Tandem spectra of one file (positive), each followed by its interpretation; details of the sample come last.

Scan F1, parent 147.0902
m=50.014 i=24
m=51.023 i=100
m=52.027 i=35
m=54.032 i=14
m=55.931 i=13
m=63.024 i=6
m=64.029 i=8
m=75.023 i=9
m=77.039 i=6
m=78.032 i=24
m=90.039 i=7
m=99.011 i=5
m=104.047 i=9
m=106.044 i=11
[M+H]+ of C9H10N2; best candidate, uncertain: Dimethylbenzimidazole, Cc1cc2nc[nH]c2cc1C. Confidence 0.50. Retention time: 46 s.
Fragment ions: 51.023 = C4H3+ loss of C5H8N2; 54.032 = C3H4N+ loss of C6H7N; 63.024 = C5H3+ loss of C4H8N2; 77.039 = C6H5+ loss of C3H6N2; 78.032 = C5H4N+ loss of C4H7N
Possible structures for C9H10N2 [M+H]+ (probability): Dimethylbenzimidazole, Cc1cc2nc[nH]c2cc1C: 50%; 1,3-Dimethylpyrrolo[1,2-a]pyrazine, Cc1cn2cccc2c(C)n1: 6%; 3,4-Dimethylpyrrolo[1,2-a]pyrazine, Cc1ncc2cccn2c1C: 5%; something else: 39%

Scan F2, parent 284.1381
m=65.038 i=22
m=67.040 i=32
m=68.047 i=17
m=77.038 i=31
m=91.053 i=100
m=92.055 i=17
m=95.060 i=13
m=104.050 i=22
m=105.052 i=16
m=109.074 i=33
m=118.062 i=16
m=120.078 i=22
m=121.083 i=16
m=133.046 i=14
Ion C16H18N3O2+, likely [M+H]+ of C16H17N3O2; structure open. Confidence 0.77. Retention time: 49 s.
Fragment ions: 65.038 = C5H5+; 77.038 = C6H5+; 91.053 = C7H7+ loss of C9H11N3O2; 95.060 = C5H7N2+ loss of C11H11NO2; 104.050 = C7H6N+ loss of C9H12N2O2; 109.074 = C6H9N2+ loss of C10H9NO2; 118.062 = C3H8N3O2+ loss of C13H10; 120.078 = C3H10N3O2+ loss of C13H8

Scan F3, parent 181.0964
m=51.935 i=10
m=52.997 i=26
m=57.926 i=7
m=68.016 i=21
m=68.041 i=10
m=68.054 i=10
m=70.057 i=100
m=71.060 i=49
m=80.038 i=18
Best ion formula, uncertain: C9H13N2O2+. A better scan would help confirm this. Some main peaks are unassigned, so the spectrum may be mixed. Retention time: 37 s.

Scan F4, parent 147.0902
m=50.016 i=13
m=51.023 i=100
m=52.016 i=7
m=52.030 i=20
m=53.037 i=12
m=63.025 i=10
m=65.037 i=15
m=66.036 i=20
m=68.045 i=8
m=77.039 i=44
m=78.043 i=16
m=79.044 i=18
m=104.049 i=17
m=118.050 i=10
Best ion formula, uncertain: C9H11N2+. Confidence 0.89. Retention time: 45 s.
Fragment ions: 51.023 = C4H3+ loss of C5H8N2; 52.016 = C3H2N+ loss of C6H9N; 65.037 = C5H5+ loss of C4H6N2; 77.039 = C6H5+ loss of C3H6N2; 104.049 = C7H6N+ loss of C2H5N

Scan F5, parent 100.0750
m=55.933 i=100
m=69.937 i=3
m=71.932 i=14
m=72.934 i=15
Best ion formula, uncertain: C5H10NO+. Some main peaks are unassigned, so the spectrum may be mixed. Retention time: 49 s.

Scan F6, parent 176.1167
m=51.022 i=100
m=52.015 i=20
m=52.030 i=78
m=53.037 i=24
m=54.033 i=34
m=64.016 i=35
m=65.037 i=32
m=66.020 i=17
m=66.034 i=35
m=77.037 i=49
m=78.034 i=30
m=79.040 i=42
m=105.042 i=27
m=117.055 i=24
Ion C10H14N3+, likely [M+H]+ of C10H13N3; structure open. A better scan would help confirm this. Confidence 0.73. Retention time: 51 s.
Fragment ions: 51.022 = C4H3+ loss of C6H11N3; 54.033 = C3H4N+ loss of C7H10N2; 65.037 = C5H5+ loss of C5H9N3; 66.034 = C4H4N+ loss of C6H10N2; 77.037 = C6H5+ loss of C4H9N3; 78.034 = C5H4N+ loss of C5H10N2

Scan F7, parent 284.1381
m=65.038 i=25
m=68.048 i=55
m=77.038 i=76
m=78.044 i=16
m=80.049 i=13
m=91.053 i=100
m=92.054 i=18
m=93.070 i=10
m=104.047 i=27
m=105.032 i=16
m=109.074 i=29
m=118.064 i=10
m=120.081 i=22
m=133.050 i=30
Ion C16H18N3O2+, likely [M+H]+ of C16H17N3O2; structure open. Confidence 0.79. Retention time: 50 s.
Fragment ions: 65.038 = C5H5+; 68.048 = C4H6N+; 77.038 = C6H5+; 80.049 = C5H6N+; 91.053 = C7H7+ loss of C9H11N3O2; 93.070 = C7H9+ loss of C9H9N3O2; 109.074 = C6H9N2+ loss of C10H9NO2; 118.064 = C8H8N+ loss of C8H10N2O2; 120.081 = C8H10N+ loss of C8H8N2O2

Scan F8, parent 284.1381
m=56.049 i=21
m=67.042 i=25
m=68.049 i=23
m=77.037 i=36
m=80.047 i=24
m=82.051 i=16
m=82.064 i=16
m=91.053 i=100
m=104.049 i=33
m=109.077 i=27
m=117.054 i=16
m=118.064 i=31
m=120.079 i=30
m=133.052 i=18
Ion C16H18N3O2+, likely [M+H]+ of C16H17N3O2; structure open. Confidence 0.78. Retention time: 49 s.
Fragment ions: 56.049 = C3H6N+; 68.049 = C4H6N+; 77.037 = C6H5+; 82.064 = C5H8N+; 91.053 = C7H7+ loss of C9H11N3O2; 104.049 = C7H6N+ loss of C9H12N2O2; 109.077 = C6H9N2+ loss of C10H9NO2; 118.064 = C8H8N+ loss of C8H10N2O2; 120.079 = C8H10N+ loss of C8H8N2O2

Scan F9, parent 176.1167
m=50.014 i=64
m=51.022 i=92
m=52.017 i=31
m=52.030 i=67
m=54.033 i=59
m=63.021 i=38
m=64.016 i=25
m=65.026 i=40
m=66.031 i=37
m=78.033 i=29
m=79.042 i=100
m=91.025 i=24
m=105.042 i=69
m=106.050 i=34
Ion C10H14N3+, likely [M+H]+ of C10H13N3; structure open. A better scan would help confirm this. Confidence 0.76. Retention time: 50 s.
Fragment ions: 51.022 = C4H3+ loss of C6H11N3; 52.017 = C3H2N+ loss of C7H12N2; 54.033 = C3H4N+ loss of C7H10N2; 78.033 = C5H4N+ loss of C5H10N2

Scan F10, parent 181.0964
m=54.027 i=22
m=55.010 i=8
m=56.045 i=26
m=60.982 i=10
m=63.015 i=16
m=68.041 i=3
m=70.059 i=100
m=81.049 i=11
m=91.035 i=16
Best ion formula, uncertain: C9H13N2O2+. A better scan would help confirm this. Some main peaks are unassigned, so the spectrum may be mixed. Retention time: 37 s.

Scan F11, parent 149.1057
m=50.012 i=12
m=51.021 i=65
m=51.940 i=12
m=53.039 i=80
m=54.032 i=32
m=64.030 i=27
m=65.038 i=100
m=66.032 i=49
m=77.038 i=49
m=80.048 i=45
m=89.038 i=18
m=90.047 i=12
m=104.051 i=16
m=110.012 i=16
Best ion formula, uncertain: C9H13N2+. Confidence 0.55. Retention time: 48 s.
Fragment ions: 51.021 = C4H3+ loss of C5H10N2; 53.039 = C4H5+ loss of C5H8N2; 54.032 = C3H4N+ loss of C6H9N; 65.038 = C5H5+ loss of C4H8N2; 77.038 = C6H5+ loss of C3H8N2; 80.048 = C5H6N+ loss of C4H7N; 89.038 = C7H5+ loss of C2H8N2

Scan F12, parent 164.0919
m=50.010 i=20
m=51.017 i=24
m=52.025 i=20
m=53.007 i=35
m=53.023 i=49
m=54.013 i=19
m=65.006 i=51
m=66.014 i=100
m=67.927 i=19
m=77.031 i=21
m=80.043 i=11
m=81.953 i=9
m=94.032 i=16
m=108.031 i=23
The ion is C7H10N5+. A better scan would help confirm this. Some main peaks are unassigned, so the spectrum may be mixed. Retention time: 38 s.

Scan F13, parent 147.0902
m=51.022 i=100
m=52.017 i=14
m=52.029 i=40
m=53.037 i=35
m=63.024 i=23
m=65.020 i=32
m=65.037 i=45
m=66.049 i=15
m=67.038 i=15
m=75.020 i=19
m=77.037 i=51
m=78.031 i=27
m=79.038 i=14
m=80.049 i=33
[M+H]+ of C9H10N2; best candidate, uncertain: Dimethylbenzimidazole, Cc1cc2nc[nH]c2cc1C. Confidence 0.50. Retention time: 47 s.
Fragment ions: 51.022 = C4H3+ loss of C5H8N2; 52.017 = C3H2N+ loss of C6H9N; 53.037 = C4H5+ loss of C5H6N2; 63.024 = C5H3+ loss of C4H8N2; 65.037 = C5H5+ loss of C4H6N2; 77.037 = C6H5+ loss of C3H6N2; 80.049 = C5H6N+ loss of C4H5N
Possible structures for C9H10N2 [M+H]+ (probability): Dimethylbenzimidazole, Cc1cc2nc[nH]c2cc1C: 50%; 1,3-Dimethylpyrrolo[1,2-a]pyrazine, Cc1cn2cccc2c(C)n1: 6%; 3,4-Dimethylpyrrolo[1,2-a]pyrazine, Cc1ncc2cccn2c1C: 5%; something else: 39%

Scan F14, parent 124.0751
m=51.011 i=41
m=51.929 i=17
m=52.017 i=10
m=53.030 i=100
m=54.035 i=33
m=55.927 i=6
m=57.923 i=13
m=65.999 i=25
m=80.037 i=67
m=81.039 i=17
Best ion formula, uncertain: C7H10NO+. A better scan would help confirm this. Some main peaks are unassigned, so the spectrum may be mixed. Retention time: 43 s.

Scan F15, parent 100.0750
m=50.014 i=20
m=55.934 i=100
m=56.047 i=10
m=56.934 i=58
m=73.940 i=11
Best ion formula, uncertain: C5H10NO+. Some main peaks are unassigned, so the spectrum may be mixed. Retention time: 50 s.

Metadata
Organism or sample type: Antarctic bacteria
MS platform: Agilent QTOF
Medium: M2
Data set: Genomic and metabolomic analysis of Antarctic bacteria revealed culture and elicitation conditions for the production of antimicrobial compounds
